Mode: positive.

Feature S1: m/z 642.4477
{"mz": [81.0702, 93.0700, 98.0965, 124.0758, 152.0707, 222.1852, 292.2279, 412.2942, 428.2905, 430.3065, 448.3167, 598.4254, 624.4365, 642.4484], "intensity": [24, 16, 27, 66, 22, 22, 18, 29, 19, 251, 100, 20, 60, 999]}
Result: Losses from the precursor: H2O to 624.4365. Candidate ion formulas, none certain: C37H60N3O6+ 0.86. Under C37H60N3O6+: main product ions: 624.4365 C37H58N3O5+, 448.3167 C25H42N3O4+, 430.3065 C25H40N3O3+, 428.2905 C25H38N3O3+, 292.2279 C18H30NO2+, 222.1852 C14H24NO+, 152.0707 C8H10NO2+, 124.0758 C7H10NO+, 98.0965 C6H12N+, 93.0700 C7H9+, 81.0702 C6H9+. Elutes at 7.0 min.

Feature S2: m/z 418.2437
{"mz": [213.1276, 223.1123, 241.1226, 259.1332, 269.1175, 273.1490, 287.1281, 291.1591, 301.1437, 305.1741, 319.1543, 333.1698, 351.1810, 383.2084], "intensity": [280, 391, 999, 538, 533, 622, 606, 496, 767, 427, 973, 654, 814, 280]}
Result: Likely formula C20H32O8 ([M+NH4]+, ion C20H36NO8+). (p = 0.99). Elutes at 8.6 min.
Peak formulas, by exact mass: 213.1276: C15H17O+; 223.1123: C16H15O+ (C4H21NO7 lost); 273.1490: C17H21O3+ (C3H15NO5 lost); 287.1281: C17H19O4+ (C3H17NO4 lost); 291.1591: C17H23O4+ (C3H13NO4 lost); 301.1437: C18H21O4+ (C2H15NO4 lost); 305.1741: C18H25O4+ (C2H11NO4 lost); 319.1543: C18H23O5+ (C2H13NO3 lost); 333.1698: C19H25O5+ (CH11NO3 lost); 351.1810: C19H27O6+ (CH9NO2 lost)

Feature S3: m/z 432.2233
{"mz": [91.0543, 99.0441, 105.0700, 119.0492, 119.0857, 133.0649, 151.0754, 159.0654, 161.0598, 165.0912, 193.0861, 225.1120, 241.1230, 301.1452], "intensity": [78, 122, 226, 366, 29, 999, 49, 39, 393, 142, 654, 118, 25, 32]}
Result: Tentative composition C21H30N5O5+. The call may need more than this one scan. (p = 0.73). Elutes at 9.6 min.
Peak formulas, by exact mass: 91.0543: C7H7+; 99.0441: C5H7O2+; 105.0700: C8H9+; 119.0492: C8H7O+; 133.0649: C9H9O+; 151.0754: C9H11O2+; 161.0598: C10H9O2+; 165.0912: C10H13O2+; 193.0861: C11H13O3+; 225.1120: C12H17O4+

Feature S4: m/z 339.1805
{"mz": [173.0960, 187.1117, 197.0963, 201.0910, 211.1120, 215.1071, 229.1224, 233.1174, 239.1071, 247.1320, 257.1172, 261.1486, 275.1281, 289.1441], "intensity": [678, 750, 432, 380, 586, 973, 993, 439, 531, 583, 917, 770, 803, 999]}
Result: Likely formula C18H26O6 ([M+H]+, ion C18H27O6+). (p = 0.90). Elutes at 9.1 min.
Peak formulas, by exact mass: 173.0960: C12H13O+ (C6H14O5 lost); 187.1117: C13H15O+ (C5H12O5 lost); 211.1120: C15H15O+ (C3H12O5 lost); 229.1224: C15H17O2+ (C3H10O4 lost); 233.1174: C14H17O3+ (C4H10O3 lost); 239.1071: C16H15O2+ (C2H12O4 lost); 247.1320: C15H19O3+ (C3H8O3 lost); 257.1172: C16H17O3+ (C2H10O3 lost); 261.1486: C16H21O3+ (C2H6O3 lost); 275.1281: C16H19O4+ (C2H8O2 lost); 289.1441: C17H21O4+ (CH6O2 lost)

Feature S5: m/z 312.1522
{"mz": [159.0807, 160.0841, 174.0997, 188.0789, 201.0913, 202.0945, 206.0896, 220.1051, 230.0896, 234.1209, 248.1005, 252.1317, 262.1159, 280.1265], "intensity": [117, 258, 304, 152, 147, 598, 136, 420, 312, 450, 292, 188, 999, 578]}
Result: Losses from the precursor: CH4O to 280.1265, C2H4O2 to 252.1317. Elutes at 7.7 min.

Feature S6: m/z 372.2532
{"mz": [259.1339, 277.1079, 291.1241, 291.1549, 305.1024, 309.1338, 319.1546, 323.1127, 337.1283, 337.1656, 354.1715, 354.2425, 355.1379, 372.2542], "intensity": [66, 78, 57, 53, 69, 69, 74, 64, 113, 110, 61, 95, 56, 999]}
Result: Losses from the precursor: H2O to 354.2425. Elutes at 5.9 min.

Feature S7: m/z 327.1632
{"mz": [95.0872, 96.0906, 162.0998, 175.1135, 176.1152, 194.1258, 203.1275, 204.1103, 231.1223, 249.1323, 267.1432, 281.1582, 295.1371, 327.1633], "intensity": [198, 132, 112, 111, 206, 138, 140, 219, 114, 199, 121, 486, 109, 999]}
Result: Tentative composition C16H24NO6+. What was isolated is the M+1 isotope of that ion. Elutes at 4.4 min.

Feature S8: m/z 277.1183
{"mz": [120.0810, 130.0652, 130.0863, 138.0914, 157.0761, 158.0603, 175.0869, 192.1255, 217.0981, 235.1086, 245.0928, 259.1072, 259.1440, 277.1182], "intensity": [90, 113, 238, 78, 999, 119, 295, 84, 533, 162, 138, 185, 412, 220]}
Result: Likely formula C14H16N2O4 ([M+H]+, ion C14H17N2O4+). (p = 0.76). Elutes at 4.5 min.
Peak formulas, by exact mass: 120.0810: C8H10N+ (C6H7NO4 lost); 130.0652: C9H8N+ (C5H9NO4 lost); 130.0863: C6H12NO2+ (C8H5NO2 lost); 138.0914: C8H12NO+ (C6H5NO3 lost); 157.0761: C10H9N2+ (C4H8O4 lost); 158.0603: C10H8NO+ (C4H9NO3 lost); 175.0869: C10H11N2O+ (C4H6O3 lost); 217.0981: C12H13N2O2+ (C2H4O2 lost); 235.1086: C12H15N2O3+ (C2H2O lost); 245.0928: C13H13N2O3+ (CH4O lost); 259.1072: C14H15N2O3+ (H2O lost); 277.1182: precursor

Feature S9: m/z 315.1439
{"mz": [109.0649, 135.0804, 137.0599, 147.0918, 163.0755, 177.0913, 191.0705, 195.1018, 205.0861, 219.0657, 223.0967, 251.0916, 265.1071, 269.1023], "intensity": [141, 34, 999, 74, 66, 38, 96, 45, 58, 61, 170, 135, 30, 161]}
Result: Likely formula C15H22O7 ([M+H]+, ion C15H23O7+). (p = 0.72). Elutes at 7.0 min.
Peak formulas, by exact mass: 109.0649: C7H9O+; 137.0599: C8H9O2+ (C7H14O5 lost); 163.0755: C10H11O2+ (C5H12O5 lost); 195.1018: C11H15O3+ (C4H8O4 lost); 205.0861: C12H13O3+ (C3H10O4 lost); 219.0657: C12H11O4+ (C3H12O3 lost); 223.0967: C12H15O4+ (C3H8O3 lost); 251.0916: C13H15O5+ (C2H8O2 lost); 269.1023: C13H17O6+ (C2H6O lost)

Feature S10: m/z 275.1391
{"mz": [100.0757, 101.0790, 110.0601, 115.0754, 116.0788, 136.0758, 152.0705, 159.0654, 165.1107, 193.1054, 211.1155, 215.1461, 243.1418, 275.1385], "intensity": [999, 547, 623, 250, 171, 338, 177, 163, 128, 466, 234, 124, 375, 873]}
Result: Composition C15H19N2O3+; not identified further. This scan alone may not settle the call. (p = 0.92). Elutes at 5.4 min.
Peak formulas, by exact mass: 100.0757: C5H10NO+ (C10H9NO2 lost); 110.0601: C6H8NO+ (C9H11NO2 lost); 115.0754: C6H11O2+ (C9H8N2O lost); 136.0758: C8H10NO+ (C7H9NO2 lost); 152.0705: C8H10NO2+ (C7H9NO lost); 275.1385: precursor

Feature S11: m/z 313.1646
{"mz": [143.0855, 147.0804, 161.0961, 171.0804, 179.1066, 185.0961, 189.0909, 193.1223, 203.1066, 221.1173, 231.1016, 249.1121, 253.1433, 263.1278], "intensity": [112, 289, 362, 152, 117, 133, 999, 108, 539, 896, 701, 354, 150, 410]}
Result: Likely formula C16H24O6 ([M+H]+, ion C16H25O6+). (p = 0.97). Elutes at 7.1 min.
Peak formulas, by exact mass: 143.0855: C11H11+ (C5H14O6 lost); 147.0804: C10H11O+ (C6H14O5 lost); 161.0961: C11H13O+ (C5H12O5 lost); 171.0804: C12H11O+ (C4H14O5 lost); 179.1066: C11H15O2+ (C5H10O4 lost); 185.0961: C13H13O+ (C3H12O5 lost); 193.1223: C12H17O2+ (C4H8O4 lost); 203.1066: C13H15O2+ (C3H10O4 lost); 221.1173: C13H17O3+ (C3H8O3 lost); 231.1016: C14H15O3+ (C2H10O3 lost); 249.1121: C14H17O4+ (C2H8O2 lost); 253.1433: C14H21O4+ (C2H4O2 lost); 263.1278: C15H19O4+ (CH6O2 lost)

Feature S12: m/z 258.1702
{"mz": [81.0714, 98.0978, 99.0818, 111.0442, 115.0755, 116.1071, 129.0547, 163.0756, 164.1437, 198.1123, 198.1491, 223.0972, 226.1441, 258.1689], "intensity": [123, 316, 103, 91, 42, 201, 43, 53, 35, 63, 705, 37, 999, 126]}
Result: Likely formula C13H23NO4 ([M+H]+, ion C13H24NO4+). (p = 0.86). Elutes at 6.3 min.
Peak formulas, by exact mass: 111.0442: C6H7O2+ (C7H17NO2 lost); 115.0755: C6H11O2+ (C7H13NO2 lost); 116.1071: C6H14NO+ (C7H10O3 lost); 129.0547: C6H9O3+ (C7H15NO lost); 163.0756: C10H11O2+ (C3H13NO2 lost); 198.1123: C10H16NO3+ (C3H8O lost); 198.1491: C11H20NO2+ (C2H4O2 lost); 226.1441: C12H20NO3+ (CH4O lost); 258.1689: precursor

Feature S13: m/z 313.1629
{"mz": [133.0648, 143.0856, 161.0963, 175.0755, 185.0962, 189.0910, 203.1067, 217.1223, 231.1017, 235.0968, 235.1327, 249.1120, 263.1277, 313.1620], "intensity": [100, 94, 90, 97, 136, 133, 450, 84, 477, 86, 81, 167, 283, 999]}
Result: Low-mass fragments fit 143.0856 C11H11+. Elutes at 5.7 min.

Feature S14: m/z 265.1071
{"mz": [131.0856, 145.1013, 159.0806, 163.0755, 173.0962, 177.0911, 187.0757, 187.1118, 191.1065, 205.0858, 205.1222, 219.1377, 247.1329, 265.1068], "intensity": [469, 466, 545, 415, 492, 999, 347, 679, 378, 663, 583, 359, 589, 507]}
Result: Reads as calcium adduct ion (CaC11H22O3Na+). (p = 0.56). Elutes at 6.2 min.

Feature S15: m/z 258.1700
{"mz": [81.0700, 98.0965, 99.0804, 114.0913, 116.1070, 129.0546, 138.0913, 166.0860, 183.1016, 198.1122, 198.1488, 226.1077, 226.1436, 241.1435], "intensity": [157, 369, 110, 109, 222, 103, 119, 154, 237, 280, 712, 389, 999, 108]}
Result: Likely formula C13H23NO4 ([M+H]+, ion C13H24NO4+). (p = 0.83). Elutes at 5.0 min.
Peak formulas, by exact mass: 81.0700: C6H9+ (C7H15NO4 lost); 98.0965: C6H12N+ (C7H12O4 lost); 99.0804: C6H11O+ (C7H13NO3 lost); 114.0913: C6H12NO+ (C7H12O3 lost); 116.1070: C6H14NO+ (C7H10O3 lost); 129.0546: C6H9O3+ (C7H15NO lost); 138.0913: C8H12NO+ (C5H12O3 lost); 183.1016: C10H15O3+ (C3H9NO lost); 198.1122: C10H16NO3+ (C3H8O lost); 198.1488: C11H20NO2+ (C2H4O2 lost); 226.1436: C12H20NO3+ (CH4O lost); 241.1435: C13H21O4+ (NH3 lost)

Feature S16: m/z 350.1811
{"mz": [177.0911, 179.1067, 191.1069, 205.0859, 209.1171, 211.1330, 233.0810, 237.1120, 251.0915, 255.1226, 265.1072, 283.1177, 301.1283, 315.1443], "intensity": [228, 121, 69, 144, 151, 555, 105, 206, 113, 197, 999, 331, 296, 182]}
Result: Tentative composition C15H28NO8+. (p = 0.81). Elutes at 6.3 min.
Peak formulas, by exact mass: 177.0911: C11H13O2+ (C4H15NO6 lost); 179.1067: C11H15O2+ (C4H13NO6 lost); 191.1069: C12H15O2+ (C3H13NO6 lost); 205.0859: C12H13O3+ (C3H15NO5 lost); 209.1171: C12H17O3+ (C3H11NO5 lost); 211.1330: C12H19O3+ (C3H9NO5 lost); 233.0810: C13H13O4+ (C2H15NO4 lost); 237.1120: C13H17O4+ (C2H11NO4 lost); 251.0915: C13H15O5+ (C2H13NO3 lost); 255.1226: C13H19O5+ (C2H9NO3 lost); 265.1072: C14H17O5+ (CH11NO3 lost); 283.1177: C14H19O6+ (CH9NO2 lost); 301.1283: C14H21O7+ (CH7NO lost); 315.1443: C15H23O7+ (H2O + NH3 lost)

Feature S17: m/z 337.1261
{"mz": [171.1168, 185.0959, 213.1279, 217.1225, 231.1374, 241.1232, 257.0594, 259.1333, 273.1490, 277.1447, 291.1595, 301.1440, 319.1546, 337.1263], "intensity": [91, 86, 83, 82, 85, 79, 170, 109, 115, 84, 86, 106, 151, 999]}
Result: Composition C15H22NaO7+; not identified further. Another ion of the same compound would help confirm this. Elutes at 6.0 min.

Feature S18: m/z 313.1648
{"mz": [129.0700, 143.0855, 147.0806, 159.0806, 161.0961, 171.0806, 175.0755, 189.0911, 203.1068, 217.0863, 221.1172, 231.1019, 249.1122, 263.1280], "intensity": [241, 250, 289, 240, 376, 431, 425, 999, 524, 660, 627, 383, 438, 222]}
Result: Likely formula C16H24O6 ([M+H]+, ion C16H25O6+). (p = 0.96). Elutes at 8.7 min.
Peak formulas, by exact mass: 129.0700: C10H9+ (C6H16O6 lost); 143.0855: C11H11+ (C5H14O6 lost); 147.0806: C10H11O+ (C6H14O5 lost); 159.0806: C11H11O+ (C5H14O5 lost); 161.0961: C11H13O+ (C5H12O5 lost); 171.0806: C12H11O+ (C4H14O5 lost); 203.1068: C13H15O2+ (C3H10O4 lost); 217.0863: C13H13O3+ (C3H12O3 lost); 221.1172: C13H17O3+ (C3H8O3 lost); 231.1019: C14H15O3+ (C2H10O3 lost); 249.1122: C14H17O4+ (C2H8O2 lost); 263.1280: C15H19O4+ (CH6O2 lost)

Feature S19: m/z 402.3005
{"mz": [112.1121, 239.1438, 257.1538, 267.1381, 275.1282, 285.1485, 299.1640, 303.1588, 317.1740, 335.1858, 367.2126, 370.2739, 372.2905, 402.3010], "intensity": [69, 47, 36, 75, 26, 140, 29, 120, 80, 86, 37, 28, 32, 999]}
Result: Losses from the precursor: CH2O to 372.2905, CH4O to 370.2739. Low-mass fragments fit 112.1121 C7H14N+. Elutes at 7.6 min.

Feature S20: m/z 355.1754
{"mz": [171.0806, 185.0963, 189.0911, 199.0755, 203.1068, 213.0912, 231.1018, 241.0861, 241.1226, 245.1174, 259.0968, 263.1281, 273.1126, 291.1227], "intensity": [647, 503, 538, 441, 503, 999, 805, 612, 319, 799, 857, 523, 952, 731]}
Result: Likely formula C18H26O7 ([M+H]+, ion C18H27O7+). (p = 0.93). Elutes at 8.1 min.
Peak formulas, by exact mass: 171.0806: C12H11O+ (C6H16O6 lost); 185.0963: C13H13O+ (C5H14O6 lost); 189.0911: C12H13O2+ (C6H14O5 lost); 203.1068: C13H15O2+ (C5H12O5 lost); 241.0861: C15H13O3+ (C3H14O4 lost); 241.1226: C16H17O2+ (C2H10O5 lost); 245.1174: C15H17O3+ (C3H10O4 lost); 259.0968: C15H15O4+ (C3H12O3 lost); 263.1281: C15H19O4+ (C3H8O3 lost); 273.1126: C16H17O4+ (C2H10O3 lost); 291.1227: C16H19O5+ (C2H8O2 lost)

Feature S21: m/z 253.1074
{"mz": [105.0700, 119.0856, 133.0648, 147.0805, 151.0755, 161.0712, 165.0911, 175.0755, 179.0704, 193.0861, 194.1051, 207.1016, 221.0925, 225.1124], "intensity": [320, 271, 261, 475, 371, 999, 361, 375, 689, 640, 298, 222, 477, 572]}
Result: Composition C13H17O5+; not identified further. (p = 1.00). Elutes at 5.7 min.
Peak formulas, by exact mass: 105.0700: C8H9+ (C5H8O5 lost); 119.0856: C9H11+ (C4H6O5 lost); 133.0648: C9H9O+ (C4H8O4 lost); 147.0805: C10H11O+ (C3H6O4 lost); 151.0755: C9H11O2+ (C4H6O3 lost); 165.0911: C10H13O2+ (C3H4O3 lost); 175.0755: C11H11O2+ (C2H6O3 lost); 179.0704: C10H11O3+ (C3H6O2 lost); 193.0861: C11H13O3+ (C2H4O2 lost); 207.1016: C12H15O3+ (CH2O2 lost); 225.1124: C12H17O4+ (CO lost)

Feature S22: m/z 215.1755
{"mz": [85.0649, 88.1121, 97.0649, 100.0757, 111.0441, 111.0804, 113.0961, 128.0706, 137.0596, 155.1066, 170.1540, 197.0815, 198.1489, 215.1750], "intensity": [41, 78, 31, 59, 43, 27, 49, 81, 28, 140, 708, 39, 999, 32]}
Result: [M+H]+ of C11H22N2O2; best candidate, uncertain: N'-pentylhexanediamide, CCCCCNC(=O)CCCCC(N)=O. (p = 0.53). Elutes at 4.9 min.
Peak formulas, by exact mass: 85.0649: C5H9O+ (C6H14N2O lost); 88.1121: C5H14N+ (C6H9NO2 lost); 100.0757: C5H10NO+ (C6H13NO lost); 111.0441: C6H7O2+ (C5H16N2 lost); 113.0961: C7H13O+ (C4H10N2O lost); 128.0706: C6H10NO2+ (C5H13N lost); 155.1066: C9H15O2+ (C2H8N2 lost); 170.1540: C10H20NO+ (CH3NO lost); 198.1489: C11H20NO2+ (NH3 lost); 215.1750: precursor
Candidates for C11H22N2O2 [M+H]+, with the chance of each: N'-pentylhexanediamide, CCCCCNC(=O)CCCCC(N)=O, p=53%; N'-(3-methylbutyl)hexanediamide, CC(C)CCNC(=O)CCCCC(N)=O, p=9%; not listed, p=38%

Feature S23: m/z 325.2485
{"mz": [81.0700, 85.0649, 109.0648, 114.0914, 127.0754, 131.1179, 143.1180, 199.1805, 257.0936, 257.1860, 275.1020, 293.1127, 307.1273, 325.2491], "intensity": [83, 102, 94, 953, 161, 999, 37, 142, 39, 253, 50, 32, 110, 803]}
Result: Likely formula C18H32N2O3 ([M+H]+, ion C18H33N2O3+). (p = 0.83). Elutes at 4.3 min.
Peak formulas, by exact mass: 81.0700: C6H9+; 85.0649: C5H9O+; 109.0648: C7H9O+; 114.0914: C6H12NO+; 127.0754: C7H11O2+ (C11H22N2O lost); 131.1179: C6H15N2O+ (C12H18O2 lost); 199.1805: C11H23N2O+ (C7H10O2 lost); 257.1860: C13H25N2O3+ (C5H8 lost); 325.2491: precursor

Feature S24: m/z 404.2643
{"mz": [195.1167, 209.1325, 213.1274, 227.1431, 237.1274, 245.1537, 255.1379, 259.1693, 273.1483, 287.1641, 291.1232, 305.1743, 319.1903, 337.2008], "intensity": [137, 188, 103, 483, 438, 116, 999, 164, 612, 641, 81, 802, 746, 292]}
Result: Likely formula C20H34O7 ([M+NH4]+, ion C20H38NO7+). (p = 0.84). Elutes at 9.2 min.
Peak formulas, by exact mass: 195.1167: C15H15+; 209.1325: C16H17+ (C4H21NO7 lost); 213.1274: C15H17O+ (C5H21NO6 lost); 259.1693: C17H23O2+ (C3H15NO5 lost); 273.1483: C17H21O3+ (C3H17NO4 lost); 287.1641: C18H23O3+ (C2H15NO4 lost); 305.1743: C18H25O4+ (C2H13NO3 lost); 319.1903: C19H27O4+ (CH11NO3 lost); 337.2008: C19H29O5+ (CH9NO2 lost)

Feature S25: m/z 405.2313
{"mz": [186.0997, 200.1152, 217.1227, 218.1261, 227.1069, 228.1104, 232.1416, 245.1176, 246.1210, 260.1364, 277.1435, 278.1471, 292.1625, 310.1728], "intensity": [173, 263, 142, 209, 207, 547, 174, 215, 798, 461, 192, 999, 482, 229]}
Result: Tentative composition C19H34NO8+. What was isolated is the M+1 isotope of that ion. Elutes at 9.3 min.

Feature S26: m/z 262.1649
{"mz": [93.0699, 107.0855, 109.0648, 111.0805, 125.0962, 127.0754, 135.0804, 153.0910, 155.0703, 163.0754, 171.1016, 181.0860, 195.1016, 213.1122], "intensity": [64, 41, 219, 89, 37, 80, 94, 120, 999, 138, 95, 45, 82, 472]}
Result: Likely formula C12H20O5 ([M+NH4]+, ion C12H24NO5+). Some main peaks are unassigned, so the spectrum may be mixed. Elutes at 6.5 min.

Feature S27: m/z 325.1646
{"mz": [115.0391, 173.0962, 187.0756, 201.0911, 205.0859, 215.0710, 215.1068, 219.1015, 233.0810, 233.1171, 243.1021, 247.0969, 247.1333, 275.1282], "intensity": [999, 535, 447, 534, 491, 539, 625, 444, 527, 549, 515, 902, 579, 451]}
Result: Likely formula C17H24O6 ([M+H]+, ion C17H25O6+). (p = 0.84). Elutes at 6.0 min.
Peak formulas, by exact mass: 115.0391: C5H7O3+; 173.0962: C12H13O+ (C5H12O5 lost); 205.0859: C12H13O3+ (C5H12O3 lost); 215.1068: C14H15O2+ (C3H10O4 lost); 219.1015: C13H15O3+ (C4H10O3 lost); 233.1171: C14H17O3+ (C3H8O3 lost); 243.1021: C15H15O3+ (C2H10O3 lost); 247.0969: C14H15O4+ (C3H10O2 lost); 247.1333: C15H19O3+ (C2H6O3 lost); 275.1282: C16H19O4+ (CH6O2 lost)

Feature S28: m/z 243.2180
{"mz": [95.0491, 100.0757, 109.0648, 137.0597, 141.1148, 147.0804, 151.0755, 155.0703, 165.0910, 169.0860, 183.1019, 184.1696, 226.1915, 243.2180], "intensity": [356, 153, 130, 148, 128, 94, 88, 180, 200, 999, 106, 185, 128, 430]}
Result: Composition C12H27N4O+; not identified further. This scan alone may not settle the call. Some main peaks are unassigned, so the spectrum may be mixed. Elutes at 4.9 min.

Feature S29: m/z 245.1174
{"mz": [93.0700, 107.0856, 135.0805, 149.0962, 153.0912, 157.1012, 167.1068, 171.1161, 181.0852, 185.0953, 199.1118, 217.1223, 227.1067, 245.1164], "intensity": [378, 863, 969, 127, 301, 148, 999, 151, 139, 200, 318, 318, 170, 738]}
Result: Composition C15H17O3+; not identified further. (p = 1.00). Elutes at 6.3 min.
Peak formulas, by exact mass: 93.0700: C7H9+ (C8H8O3 lost); 107.0856: C8H11+ (C7H6O3 lost); 135.0805: C9H11O+ (C6H6O2 lost); 149.0962: C10H13O+ (C5H4O2 lost); 153.0912: C9H13O2+ (C6H4O lost); 157.1012: C12H13+ (C3H4O3 lost); 171.1161: C13H15+ (C2H2O3 lost); 181.0852: C10H13O3+ (C5H4 lost); 185.0953: C13H13O+ (C2H4O2 lost); 199.1118: C14H15O+ (CH2O2 lost); 217.1223: C14H17O2+ (CO lost); 227.1067: C15H15O2+ (H2O lost); 245.1164: precursor

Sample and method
Source given for the study: environmental samples
Acquired on: Q Exactive
Study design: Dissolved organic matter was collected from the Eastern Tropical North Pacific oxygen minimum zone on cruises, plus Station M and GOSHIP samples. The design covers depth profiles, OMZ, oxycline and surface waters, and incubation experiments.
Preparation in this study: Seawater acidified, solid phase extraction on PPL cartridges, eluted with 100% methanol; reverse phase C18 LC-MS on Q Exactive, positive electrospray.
Extract: solid phase extraction (PPL), methanol
Method: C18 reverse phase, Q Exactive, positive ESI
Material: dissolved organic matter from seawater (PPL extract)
Study: Lab ETNP 2017 and 2018
Repository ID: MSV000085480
